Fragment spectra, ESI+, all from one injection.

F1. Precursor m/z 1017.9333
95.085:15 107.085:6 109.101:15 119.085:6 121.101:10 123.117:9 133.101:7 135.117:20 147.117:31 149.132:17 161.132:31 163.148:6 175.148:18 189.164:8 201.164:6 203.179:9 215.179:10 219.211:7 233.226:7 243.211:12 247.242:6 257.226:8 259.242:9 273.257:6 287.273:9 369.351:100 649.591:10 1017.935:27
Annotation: Fragments with one fitting formula: 163.148 C12H19+, 161.132 C12H17+, 149.132 C11H17+, 147.117 C11H15+, 135.117 C10H15+, 133.101 C10H13+, 123.117 C9H15+, 121.101 C9H13+, 119.085 C9H11+, 109.101 C8H13+, 107.085 C8H11+, 95.085 C7H11+. RT = 28.4 min

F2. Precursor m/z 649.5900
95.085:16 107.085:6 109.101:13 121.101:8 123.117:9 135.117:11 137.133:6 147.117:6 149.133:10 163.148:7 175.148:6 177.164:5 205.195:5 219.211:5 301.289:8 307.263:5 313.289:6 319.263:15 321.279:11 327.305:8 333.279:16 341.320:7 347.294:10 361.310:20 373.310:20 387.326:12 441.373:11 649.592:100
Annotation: Ion formula probably C45H77O2+. RT = 28.5 min.
Fragment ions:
649.592 C45H77O2+ precursor
441.373 C30H49O2+
387.326 C26H43O2+
373.310 C25H41O2+
361.310 C24H41O2+
347.294 C23H39O2+
341.320 C25H41+
333.279 C22H37O2+
327.305 C24H39+
321.279 C21H37O2+
319.263 C21H35O2+
313.289 C23H37+
307.263 C20H35O2+
301.289 C22H37+
219.211 C16H27+
205.195 C15H25+
177.164 C13H21+
175.148 C13H19+
163.148 C12H19+
149.133 C11H17+
147.117 C11H15+
137.133 C10H17+
135.117 C10H15+
123.117 C9H15+
121.101 C9H13+
109.101 C8H13+
107.085 C8H11+
95.085 C7H11+

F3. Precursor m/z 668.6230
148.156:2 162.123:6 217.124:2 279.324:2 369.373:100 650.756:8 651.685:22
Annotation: A weak lead: CE 18:2, C45H76O2, [M+NH4]+. The selected precursor is its M+2 isotope peak. RT = 28.6 min

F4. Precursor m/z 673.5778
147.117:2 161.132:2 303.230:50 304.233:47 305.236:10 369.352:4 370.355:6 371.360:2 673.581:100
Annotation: Ion formula probably C45H76NaO2+. The selected precursor is its M+2 isotope peak. RT = 28.5 min

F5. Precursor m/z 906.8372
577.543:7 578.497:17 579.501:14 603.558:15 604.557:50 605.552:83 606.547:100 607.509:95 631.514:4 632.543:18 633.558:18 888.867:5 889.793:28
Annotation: Ion formula C57H110NO6+; adduct and structure open. The selected precursor is its M+2 isotope peak. RT = 28.6 min

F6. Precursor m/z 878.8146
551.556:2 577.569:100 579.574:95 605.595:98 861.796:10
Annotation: Ion formula probably C55H108NO6+. This scan alone may not settle the call. RT = 28.7 min

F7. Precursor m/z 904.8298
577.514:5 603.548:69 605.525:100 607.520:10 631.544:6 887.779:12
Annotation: Ion formula probably C57H110NO6+. This scan alone may not settle the call. Some main peaks are unassigned, so the spectrum may be mixed. RT = 28.7 min

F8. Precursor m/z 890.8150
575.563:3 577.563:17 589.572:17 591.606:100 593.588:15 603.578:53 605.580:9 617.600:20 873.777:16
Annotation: Ion formula probably C56H108NO6+. RT = 28.5 min

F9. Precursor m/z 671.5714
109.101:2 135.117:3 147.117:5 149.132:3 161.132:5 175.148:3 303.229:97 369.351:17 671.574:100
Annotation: A weak lead: CE 18:2, C45H76O2, [M+Na]+. RT = 28.5 min.
Fragment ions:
671.574 C45H76NaO2+ precursor
369.351 C27H45+
303.229 C18H32NaO2+
161.132 C12H17+
147.117 C11H15+

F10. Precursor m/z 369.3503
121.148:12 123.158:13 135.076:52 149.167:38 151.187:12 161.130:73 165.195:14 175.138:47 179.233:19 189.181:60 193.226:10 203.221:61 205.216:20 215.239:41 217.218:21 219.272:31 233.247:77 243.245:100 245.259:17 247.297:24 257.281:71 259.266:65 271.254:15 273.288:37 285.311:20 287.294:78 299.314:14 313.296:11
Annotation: Ion formula probably C27H45+. This scan alone may not settle the call. Some main peaks are unassigned, so the spectrum may be mixed. RT = 28.7 min

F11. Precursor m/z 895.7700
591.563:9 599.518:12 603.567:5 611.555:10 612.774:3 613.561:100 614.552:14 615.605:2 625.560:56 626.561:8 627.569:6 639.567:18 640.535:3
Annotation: Ion formula C56H104NaO6+; adduct and structure open. This scan alone may not settle the call. RT = 28.4 min

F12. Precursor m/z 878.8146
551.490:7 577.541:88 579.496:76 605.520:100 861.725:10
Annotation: Ion formula probably C55H108NO6+. RT = 28.6 min.
Fragment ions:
579.496 C36H67O5+

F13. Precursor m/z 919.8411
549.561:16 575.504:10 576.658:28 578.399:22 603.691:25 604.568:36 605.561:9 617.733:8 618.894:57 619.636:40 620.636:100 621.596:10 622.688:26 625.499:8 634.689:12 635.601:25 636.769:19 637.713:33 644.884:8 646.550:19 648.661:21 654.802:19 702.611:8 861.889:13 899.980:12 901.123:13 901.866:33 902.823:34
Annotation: Ion formula probably C57H111N2O6+. This ion alone may not settle the call. RT = 28.6 min

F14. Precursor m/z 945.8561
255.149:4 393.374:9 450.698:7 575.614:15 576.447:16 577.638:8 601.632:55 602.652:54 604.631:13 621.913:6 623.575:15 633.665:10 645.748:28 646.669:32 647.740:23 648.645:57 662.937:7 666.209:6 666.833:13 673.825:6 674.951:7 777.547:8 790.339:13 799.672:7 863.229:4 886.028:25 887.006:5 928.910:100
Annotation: Ion formula probably C59H113N2O6+. This ion alone may not settle the call. RT = 28.6 min

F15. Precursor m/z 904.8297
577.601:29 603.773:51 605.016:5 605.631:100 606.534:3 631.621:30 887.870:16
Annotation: Ion formula probably C57H110NO6+. RT = 28.6 min

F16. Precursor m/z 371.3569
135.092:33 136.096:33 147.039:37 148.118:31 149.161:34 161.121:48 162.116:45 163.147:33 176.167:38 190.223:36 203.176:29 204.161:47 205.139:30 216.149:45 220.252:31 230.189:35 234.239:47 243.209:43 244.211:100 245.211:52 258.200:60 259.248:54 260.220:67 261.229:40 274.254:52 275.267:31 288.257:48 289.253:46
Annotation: Fragments with one fitting formula: 136.096 C5H14NO3+, 135.092 C8H11N2+. RT = 28.4 min

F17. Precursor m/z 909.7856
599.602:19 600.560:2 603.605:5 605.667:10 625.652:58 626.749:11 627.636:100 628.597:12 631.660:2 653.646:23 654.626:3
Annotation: Ion formula C57H106NaO6+; adduct and structure open. This scan alone may not settle the call. RT = 28.6 min

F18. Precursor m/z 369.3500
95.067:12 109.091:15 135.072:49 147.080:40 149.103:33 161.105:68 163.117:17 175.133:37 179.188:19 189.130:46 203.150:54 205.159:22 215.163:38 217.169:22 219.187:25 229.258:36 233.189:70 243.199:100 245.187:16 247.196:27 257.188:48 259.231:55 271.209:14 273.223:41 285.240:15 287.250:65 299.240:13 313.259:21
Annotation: Ion formula C27H45+; adduct and structure open. This scan alone may not settle the call. Some main peaks are unassigned, so the spectrum may be mixed. RT = 28.5 min

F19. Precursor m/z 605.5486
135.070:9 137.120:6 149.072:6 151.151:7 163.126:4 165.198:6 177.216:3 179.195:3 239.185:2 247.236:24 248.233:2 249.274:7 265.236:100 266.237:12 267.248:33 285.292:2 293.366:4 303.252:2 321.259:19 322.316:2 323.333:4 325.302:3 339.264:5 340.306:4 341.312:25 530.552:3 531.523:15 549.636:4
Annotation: Ion formula probably C39H73O4+. RT = 28.7 min

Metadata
MS platform: LTQ Velos ETD
Sample: method: LC-MS/MS lipidomics positive mode; run type: pooled QC
Dataset: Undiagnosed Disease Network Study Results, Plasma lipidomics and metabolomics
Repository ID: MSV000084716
